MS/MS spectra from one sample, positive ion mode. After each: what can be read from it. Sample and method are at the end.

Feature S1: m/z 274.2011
56.0500;113 = C3H6N+
58.0656;156 = C3H8N+
67.0546;24
72.0811;296 = C4H10N+
74.0603;550 = C3H8NO+
81.0701;258 = C6H9+ (C8H19NO4 lost)
84.9599;97
85.8816;24
89.0601;22
100.0363;22
100.0758;619 = C5H10NO+ (C9H18O3 lost)
123.1168;999 = C9H15+ (C5H13NO4 lost)
124.1206;27
147.1166;29
156.1385;285 = C9H18NO+ (C5H10O3 lost)
176.9384;49
204.9329;44
210.9504;49
211.1340;37
214.9178;31
222.9445;28
232.9283;299
250.9380;187
274.2004;26 = precursor
Call: Likely formula C14H27NO4 ([M+H]+, ion C14H28NO4+). Elutes at 126 s.

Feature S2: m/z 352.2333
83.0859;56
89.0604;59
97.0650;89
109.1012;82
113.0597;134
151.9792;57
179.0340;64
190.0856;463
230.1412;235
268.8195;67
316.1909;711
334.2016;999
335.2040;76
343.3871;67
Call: Ion formula C16H34NO7+; adduct and structure open. A better scan would help confirm this. Elutes at 129 s.

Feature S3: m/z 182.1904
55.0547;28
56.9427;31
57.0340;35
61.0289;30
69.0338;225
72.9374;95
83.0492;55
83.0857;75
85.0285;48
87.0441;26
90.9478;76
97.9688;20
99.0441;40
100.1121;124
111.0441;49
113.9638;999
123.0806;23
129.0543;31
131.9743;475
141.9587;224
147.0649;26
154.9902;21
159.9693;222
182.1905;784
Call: Ion formula probably C12H24N+. Much of the strong signal is not assigned to this ion. Elutes at 130 s.

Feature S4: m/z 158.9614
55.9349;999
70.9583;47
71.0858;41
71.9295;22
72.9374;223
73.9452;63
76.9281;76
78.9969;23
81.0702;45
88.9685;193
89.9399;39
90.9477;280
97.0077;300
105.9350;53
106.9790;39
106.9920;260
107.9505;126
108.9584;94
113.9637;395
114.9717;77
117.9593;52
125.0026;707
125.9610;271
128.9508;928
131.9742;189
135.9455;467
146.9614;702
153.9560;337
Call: Reads as inorganic or metal-containing ion. Elutes at 131 s.

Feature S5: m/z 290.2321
57.0340;247 = C3H5O+
67.0545;47 = C5H7+
69.0702;51 = C5H9+
81.0700;53 = C6H9+
91.0541;299 = C7H7+ (C8H25NO4 lost)
92.0576;50
97.0650;52 = C6H9O+ (C9H23NO3 lost)
99.0442;38
109.1012;675 = C8H13+ (C7H19NO4 lost)
110.1046;79
119.0492;358 = C8H7O+ (C7H25NO3 lost)
120.0525;52
123.0803;50 = C8H11O+ (C7H21NO3 lost)
127.1118;999 = C8H15O+ (C7H17NO3 lost)
128.1151;241
163.0391;559
164.0418;139
203.0805;57
209.1537;184 = C13H21O2+ (C2H11NO2 lost)
213.0656;189
227.0811;46
227.1644;330 = C13H23O3+ (C2H9NO lost)
231.0759;129
245.0919;199
255.0765;731
266.9123;58
267.8808;38
273.0866;768
Call: Ion formula probably C15H32NO4+. Elutes at 131 s.

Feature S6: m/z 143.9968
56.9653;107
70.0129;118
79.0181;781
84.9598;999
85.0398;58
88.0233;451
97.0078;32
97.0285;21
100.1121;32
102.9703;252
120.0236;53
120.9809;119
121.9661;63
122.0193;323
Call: Fragments with one fitting formula: 79.0181 C5H3O+. Elutes at 132 s.

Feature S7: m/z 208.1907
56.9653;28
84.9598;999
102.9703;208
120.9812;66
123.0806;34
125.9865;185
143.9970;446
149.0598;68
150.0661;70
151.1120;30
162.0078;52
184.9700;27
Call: Ion formula probably C10H26NO3+. The call may need more than this one scan. Much of the strong signal is not assigned to this ion. Elutes at 134 s.

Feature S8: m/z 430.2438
81.0700;80 = C6H9+
84.0809;64 = C5H10N+ tetrahydropyridinium (piperidine type)
99.0440;46 = C5H7O2+
102.0914;76 = C5H12NO+
115.0390;110 = C5H7O3+ (*C(=O)CCC(=O)OC)
123.1169;269 = C9H15+
159.0653;243 = C7H11O4+ (*CCOC(=O)CCC(=O)OC)
176.0919;42 = C7H14NO4+
216.1233;999 = C10H18NO4+
217.1267;46
242.1388;37
430.2437;280 = precursor
Call: Likely COC(=O)CCC(=O)OCCN1C(C)(C)CC(OC(=O)CCC(=O)OC)CC1(C)C (C21H35NO8, [M+H]+). Elutes at 135 s.
Ranked candidates for C21H35NO8 [M+H]+: COC(=O)CCC(=O)OCCN1C(C)(C)CC(OC(=O)CCC(=O)OC)CC1(C)C (78%); not listed (22%)

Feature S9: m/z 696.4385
73.0651;21
87.0442;172 = C4H7O2+
89.0598;999 = C4H9O2+ (*CCOCCO)
117.0914;22
131.0705;59 = C6H11O3+
133.0860;586 = C6H13O3+ (*CCOCCOCCO)
175.0965;34
177.1124;171 = C8H17O4+ (*CCOCCOCCOCCO)
221.1394;26
447.3483;26
Call: Likely HO-PEG15-OH, OCCOCCOCCOCCOCCOCCOCCOCCOCCOCCOCCOCCOCCOCCOCCO (C30H62O16, [M+NH4]+). Elutes at 135 s.
Ranked candidates for C30H62O16 [M+NH4]+: HO-PEG15-OH, OCCOCCOCCOCCOCCOCCOCCOCCOCCOCCOCCOCCOCCOCCOCCO (89%); not listed (11%)

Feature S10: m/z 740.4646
87.0442;255 = C4H7O2+
89.0598;999 = C4H9O2+ (*CCOCCO)
90.0633;22
109.0695;21
131.0703;32
133.0860;751 = C6H13O3+ (*CCOCCOCCO)
177.1120;124 = C8H17O4+ (*CCOCCOCCOCCO)
190.9774;28
433.1246;30
675.6456;26
Call: Likely HO-PEG16-OH, OCCOCCOCCOCCOCCOCCOCCOCCOCCOCCOCCOCCOCCOCCOCCOCCO (C32H66O17, [M+NH4]+). Elutes at 138 s.
Ranked candidates for C32H66O17 [M+NH4]+: HO-PEG16-OH, OCCOCCOCCOCCOCCOCCOCCOCCOCCOCCOCCOCCOCCOCCOCCOCCO (84%); not listed (16%)

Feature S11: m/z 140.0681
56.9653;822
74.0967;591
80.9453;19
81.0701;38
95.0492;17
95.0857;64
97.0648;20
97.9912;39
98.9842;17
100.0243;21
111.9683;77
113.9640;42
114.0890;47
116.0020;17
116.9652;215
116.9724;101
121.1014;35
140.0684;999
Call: No annotation. Elutes at 139 s.

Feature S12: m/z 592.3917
59.0496;50 = C3H7O+
87.0441;246 = C4H7O2+
89.0598;999 = C4H9O2+
90.0631;22
103.0754;23
131.0704;48 = C6H11O3+
133.0860;619 = C6H13O3+
134.0894;21
147.1017;25
175.0969;28
177.1124;184 = C8H17O4+
447.3474;24
Call: Likely formula C26H54O13 ([M+NH4]+, ion C26H58NO13+). Elutes at 141 s.
Ranked candidates for C26H54O13 [M+NH4]+: CCOCCOCCOCCOCCOCCOCCOCCOCCOCCOCCOCCOCCO (43%); OCCOCCOCCOCCOCCOCCCCOCCOCCOCCOCCOCCOCCO (5%); not listed (52%)

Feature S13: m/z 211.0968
80.9479;469
81.0699;73 = C6H9+ (C5H6O4 lost)
88.9527;68
98.9845;105
109.1018;50 = C8H13+ (C3H2O4 lost)
119.0861;65 = C9H11+ (C2H4O4 lost)
123.0802;71 = C8H11O+ (C3H4O3 lost)
133.1012;63 = C10H13+ (CH2O4 lost)
151.0757;999 = C9H11O2+ (C2H4O2 lost)
165.1282;65
168.0777;263 = C9H12O3+•
179.0708;309 = C10H11O3+ (CH4O lost)
196.0616;75
197.0470;63
Call: Likely formula C11H14O4 ([M+H]+, ion C11H15O4+). Elutes at 142 s.
Ranked candidates for C11H14O4 [M+H]+: COc1ccc(CCC(=O)O)cc1OC (22%); 3-(3-hydroxy-5-methoxy-4-methylphenyl)propanoic acid, COc1cc(CCC(=O)O)cc(O)c1C (4%); not listed (74%)

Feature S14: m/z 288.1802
55.0547;33
56.0500;93 = C3H6N+
58.0656;205 = C3H8N+
67.0546;41 = C5H7+
72.0811;528 = C4H10N+
74.0603;471 = C3H8NO+
81.0701;224 = C6H9+
83.0732;49
90.9767;100
95.0856;21
100.0758;999 = C5H10NO+ (C9H16O4 lost)
115.0391;188 = C5H7O3+ (*C(=O)CCC(=O)OC)
123.1170;683 = C9H15+ (C5H11NO5 lost)
124.1203;38
133.0498;41 = C5H9O4+ (*OC(=O)CCC(=O)OC)
156.1386;412 = C9H18NO+ (*C1CC(C)(C)N(O)C(C)(C)C1)
184.1697;51 = C11H22NO+ (C3H4O4 lost)
229.0981;35
288.1797;89 = precursor
Call: Likely COC(=O)CCC(=O)OC1CC(C)(C)N(O)C(C)(C)C1 (C14H25NO5, [M+H]+). Elutes at 145 s.
Ranked candidates for C14H25NO5 [M+H]+: COC(=O)CCC(=O)OC1CC(C)(C)N(O)C(C)(C)C1 (73%); not listed (27%)

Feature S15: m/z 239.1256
50.9804;30
70.9536;31
73.0285;34
80.0236;42
84.9599;38
87.0443;32
89.0598;999 = C4H9O2+ (C7H11NaO2 lost)
97.0651;65 = C6H9O+ (C5H11NaO3 lost)
102.0645;37
120.0993;32
123.0429;54
123.0807;76 = C8H11O+ (C3H9NaO3 lost)
125.0216;54 = C4H6NaO3+ (C7H14O lost)
133.0860;385 = C6H13O3+ (C5H7NaO lost)
133.9620;33
156.1374;45
165.0891;547 = C8H14NaO2+ (C3H6O2 lost)
166.0922;45
195.1223;35
223.0494;41
239.1263;275 = precursor
Call: Likely formula C11H20O4 ([M+Na]+, ion C11H20NaO4+). A better scan would help confirm this. Elutes at 145 s.

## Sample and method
Source given for the study: environmental samples
Instrument: Q Exactive
Preparation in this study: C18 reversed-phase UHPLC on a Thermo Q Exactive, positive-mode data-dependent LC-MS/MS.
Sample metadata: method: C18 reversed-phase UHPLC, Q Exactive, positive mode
Dataset: EMP 500 Metabolomics
